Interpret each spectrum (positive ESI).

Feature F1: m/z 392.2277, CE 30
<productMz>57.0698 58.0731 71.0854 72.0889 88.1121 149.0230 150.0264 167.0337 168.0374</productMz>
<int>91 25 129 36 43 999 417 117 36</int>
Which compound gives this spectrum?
Tentative composition C18H34NO8+. Another ion of the same compound would help confirm this. (p = 0.65) The spectrum may be mixed. Elutes at 298 s.
Assigned peaks: 57.0698 = C4H9+ | 71.0854 = C5H11+ | 88.1121 = C5H14N+ | 149.0230 = C8H5O3+ | 167.0337 = C8H7O4+

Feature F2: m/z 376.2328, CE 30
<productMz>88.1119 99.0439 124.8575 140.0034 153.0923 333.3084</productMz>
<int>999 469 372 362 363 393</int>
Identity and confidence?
Tentative composition C18H34NO7+. This scan alone may not settle the call. Elutes at 298 s.

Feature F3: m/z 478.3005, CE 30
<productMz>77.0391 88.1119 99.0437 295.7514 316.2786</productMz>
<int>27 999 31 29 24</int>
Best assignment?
Small ions: 88.1119 C5H14N+. Ranked ion formulas (unconfirmed): C23H44NO9+ (71% of fragment height). The spectrum may be mixed. Elutes at 300 s.

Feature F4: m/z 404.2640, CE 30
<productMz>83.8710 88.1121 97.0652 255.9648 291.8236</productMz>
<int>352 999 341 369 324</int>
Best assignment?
Tentative composition C20H38NO7+. This scan alone may not settle the call. (p = 0.83). Elutes at 301 s.
Assigned peaks: 88.1121 = C5H14N+ | 97.0652 = C6H9O+

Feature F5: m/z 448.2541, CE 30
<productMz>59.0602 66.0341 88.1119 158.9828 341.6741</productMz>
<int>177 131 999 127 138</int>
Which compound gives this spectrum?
Small ions: 88.1119 C5H14N+, 66.0341 C4H4N+, 59.0602 C2H7N2+. The spectrum may be mixed. Elutes at 300 s.

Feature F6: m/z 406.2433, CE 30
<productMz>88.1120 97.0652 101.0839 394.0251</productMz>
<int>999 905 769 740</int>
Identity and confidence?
Tentative composition C19H36NO8+. This scan alone may not settle the call. (p = 0.75). Elutes at 301 s.
Assigned peaks: 97.0652 = C6H9O+

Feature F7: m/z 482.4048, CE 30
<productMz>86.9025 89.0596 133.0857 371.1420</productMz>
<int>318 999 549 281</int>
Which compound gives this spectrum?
Ion C25H56NO7+, likely [M+NH4]+ of C25H52O7; structure open. This scan alone may not settle the call. (p = 0.87) The spectrum may be mixed. Elutes at 302 s.
Chance of each structure for C25H52O7 [M+NH4]+: CCCCCCCCCCCCCOCCOCCOCCOCCOCCOCCO: 0.25 | CCCCCCCCCCCC(C)OCCOCCOCCOCCOCCOCCO (in silico): 0.05 | not listed: 0.70

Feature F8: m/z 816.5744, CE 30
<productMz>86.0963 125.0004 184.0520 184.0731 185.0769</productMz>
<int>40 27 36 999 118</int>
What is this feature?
Probably PC 36:3;O2, C44H82NO10P, as [M+H]+. (p = 0.79). Elutes at 301 s.
Assigned peaks: 184.0731 = C5H15NO4P+

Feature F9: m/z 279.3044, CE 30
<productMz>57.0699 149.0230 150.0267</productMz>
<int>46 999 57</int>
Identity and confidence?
Ion formula C20H39+; adduct and structure open. This scan alone may not settle the call. Much of the strong signal is not assigned to this ion. The spectrum may be mixed. Elutes at 301 s.

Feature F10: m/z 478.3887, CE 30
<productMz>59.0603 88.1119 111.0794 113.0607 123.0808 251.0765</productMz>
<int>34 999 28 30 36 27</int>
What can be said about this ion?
Ion formula C29H52NO4+; adduct and structure open. This scan alone may not settle the call. (p = 0.95). Elutes at 298 s.
Assigned peaks: 88.1119 = C5H14N+

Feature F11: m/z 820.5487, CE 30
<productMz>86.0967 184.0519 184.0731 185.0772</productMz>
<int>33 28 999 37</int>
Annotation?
Probably PC 38:7;O, C46H78NO9P, as [M+H]+. (p = 0.89). Elutes at 302 s.
Assigned peaks: 184.0731 = C5H15NO4P+

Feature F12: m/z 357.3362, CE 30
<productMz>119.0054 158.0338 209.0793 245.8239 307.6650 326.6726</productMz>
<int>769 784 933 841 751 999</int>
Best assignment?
Ion formula C22H45O3+; adduct and structure open. This scan alone may not settle the call. Much of the strong signal is not assigned to this ion. The spectrum may be mixed. Elutes at 301 s.

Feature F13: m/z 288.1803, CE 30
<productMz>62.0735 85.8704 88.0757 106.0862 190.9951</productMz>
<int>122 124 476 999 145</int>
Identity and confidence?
Tentative composition C14H26NO5+. (p = 0.90) The spectrum may be mixed. Elutes at 302 s.
Assigned peaks: 88.0757 = C4H10NO+ | 106.0862 = C4H12NO2+ loss of C10H14O3

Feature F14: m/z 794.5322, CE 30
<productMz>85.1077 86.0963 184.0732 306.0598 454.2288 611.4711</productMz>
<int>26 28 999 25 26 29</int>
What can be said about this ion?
Probably PC 36:6;O, C44H76NO9P, as [M+H]+. (p = 0.84). Elutes at 300 s.
Assigned peaks: 184.0732 = C5H15NO4P+

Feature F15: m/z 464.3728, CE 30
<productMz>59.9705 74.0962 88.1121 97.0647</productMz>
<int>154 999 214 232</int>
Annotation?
Ion formula C28H50NO4+; adduct and structure open. This scan alone may not settle the call. (p = 0.91) The spectrum may be mixed. Elutes at 299 s.
Assigned peaks: 74.0962 = C4H12N+ | 88.1121 = C5H14N+ | 97.0647 = C6H9O+

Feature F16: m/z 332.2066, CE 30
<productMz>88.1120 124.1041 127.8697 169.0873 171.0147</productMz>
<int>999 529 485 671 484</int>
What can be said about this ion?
Tentative composition C16H30NO6+. This scan alone may not settle the call. (p = 0.87). Elutes at 300 s.
Assigned peaks: 88.1120 = C5H14N+ | 169.0873 = C12H11N+•

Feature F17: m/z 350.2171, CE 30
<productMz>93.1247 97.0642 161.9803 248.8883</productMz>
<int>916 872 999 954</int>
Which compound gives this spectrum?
Tentative composition C16H32NO7+. This scan alone may not settle the call. Elutes at 301 s.

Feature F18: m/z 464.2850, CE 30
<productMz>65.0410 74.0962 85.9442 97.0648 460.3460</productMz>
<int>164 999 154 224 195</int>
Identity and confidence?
Tentative composition C22H42NO9+. Another ion of the same compound would help confirm this. (p = 0.78). Elutes at 300 s.
Assigned peaks: 74.0962 = C4H12N+ | 97.0648 = C6H9O+

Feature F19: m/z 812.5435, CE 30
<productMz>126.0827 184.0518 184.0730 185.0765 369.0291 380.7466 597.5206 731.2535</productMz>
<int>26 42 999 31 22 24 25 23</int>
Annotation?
Ion C44H79NO10P+, likely [M+H]+ of C44H78NO10P; structure open. (p = 0.75). Elutes at 299 s.
Assigned peaks: 184.0730 = C5H15NO4P+

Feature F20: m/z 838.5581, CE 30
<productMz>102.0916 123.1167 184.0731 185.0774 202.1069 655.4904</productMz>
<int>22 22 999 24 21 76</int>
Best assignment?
[M+H]+ of C46H80NO10P; a weak lead is CCCCCCCCC=CCC=CC=CC(O)CCCC(=O)OCC(COP(=O)([O-])OCC[N+](C)(C)C)OC(=O)CCCCCCCCc1oc(CCC)c(C)c1C or something close to it. (p = 0.51). Elutes at 299 s.
Assigned peaks: 184.0731 = C5H15NO4P+

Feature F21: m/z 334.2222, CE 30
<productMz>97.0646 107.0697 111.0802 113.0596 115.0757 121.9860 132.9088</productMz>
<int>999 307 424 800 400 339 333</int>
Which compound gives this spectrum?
Tentative composition C16H32NO6+. (p = 0.78) The spectrum may be mixed. Elutes at 298 s.
Assigned peaks: 97.0646 = C6H9O+ | 107.0697 = C4H11O3+ | 111.0802 = C7H11O+ | 113.0596 = C6H9O2+ | 115.0757 = C6H11O2+

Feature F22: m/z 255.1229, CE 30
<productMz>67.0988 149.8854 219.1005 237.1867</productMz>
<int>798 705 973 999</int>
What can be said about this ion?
Tentative composition C13H19O5+. This scan alone may not settle the call. Much of the strong signal is not assigned to this ion. The spectrum may be mixed. Elutes at 300 s.

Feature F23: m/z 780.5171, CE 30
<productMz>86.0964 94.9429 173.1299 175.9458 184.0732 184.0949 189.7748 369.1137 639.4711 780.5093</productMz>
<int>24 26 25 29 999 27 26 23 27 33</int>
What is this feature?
Tentative composition C43H75NO9P+. Elutes at 302 s.
Assigned peaks: 184.0732 = C5H15NO4P+ | 780.5093 = precursor

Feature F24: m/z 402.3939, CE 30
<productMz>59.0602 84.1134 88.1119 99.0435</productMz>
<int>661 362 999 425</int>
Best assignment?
Tentative composition C24H52NO3+. (p = 0.86). Elutes at 298 s.
Assigned peaks: 99.0435 = C5H7O2+

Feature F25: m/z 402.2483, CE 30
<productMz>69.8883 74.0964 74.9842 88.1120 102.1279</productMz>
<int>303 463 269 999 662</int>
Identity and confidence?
Tentative composition C20H36NO7+. Another ion of the same compound would help confirm this. (p = 0.63) The spectrum may be mixed. Elutes at 299 s.
Assigned peaks: 74.0964 = C4H12N+ | 88.1120 = C5H14N+ | 102.1279 = C6H16N+

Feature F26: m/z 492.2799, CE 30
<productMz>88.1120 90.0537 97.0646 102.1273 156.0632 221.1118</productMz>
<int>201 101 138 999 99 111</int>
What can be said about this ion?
Small ions: 102.1273 C6H16N+, 97.0646 C6H9O+, 88.1120 C5H14N+. The spectrum may be mixed. Elutes at 301 s.

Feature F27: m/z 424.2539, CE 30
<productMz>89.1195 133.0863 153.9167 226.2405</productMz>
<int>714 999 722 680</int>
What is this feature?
Tentative composition C19H38NO9+. Another ion of the same compound would help confirm this. Much of the strong signal is not assigned to this ion. Elutes at 299 s.

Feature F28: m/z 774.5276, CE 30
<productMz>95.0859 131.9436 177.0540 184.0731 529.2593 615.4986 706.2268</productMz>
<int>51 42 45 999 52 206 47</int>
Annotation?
Tentative composition C41H77NO10P+. (p = 0.54). Elutes at 302 s.
Assigned peaks: 95.0859 = C7H11+ | 177.0540 = C10H9O3+ | 184.0731 = C5H15NO4P+ | 615.4986 = C39H67O5+ loss of C2H10NO5P

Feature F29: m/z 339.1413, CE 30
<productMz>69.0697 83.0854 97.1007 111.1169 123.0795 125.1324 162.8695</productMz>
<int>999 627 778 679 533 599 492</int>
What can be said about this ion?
Ion C15H24NaO7+, likely [M+Na]+ of C15H24O7; structure open. Another ion of the same compound would help confirm this. (p = 0.75) The spectrum may be mixed. Elutes at 298 s.
Assigned peaks: 69.0697 = C5H9+ | 83.0854 = C6H11+ | 97.1007 = C7H13+ | 111.1169 = C8H15+ | 123.0795 = C8H11O+ | 125.1324 = C9H17+

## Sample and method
Source: Caenorhabditis elegans
Instrument: Thermo Orbitrap ID-X Tribrid
Study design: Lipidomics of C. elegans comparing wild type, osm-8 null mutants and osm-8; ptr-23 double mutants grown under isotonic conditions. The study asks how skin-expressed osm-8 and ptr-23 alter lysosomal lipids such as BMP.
Genotype: osm-8(dr170) mutant
Medium: NGM plates with OP50, 51 mM NaCl
Time: day 1 adult
Material: whole worms (day 1 adults)
Method: positive mode lipidomics, C18
Project: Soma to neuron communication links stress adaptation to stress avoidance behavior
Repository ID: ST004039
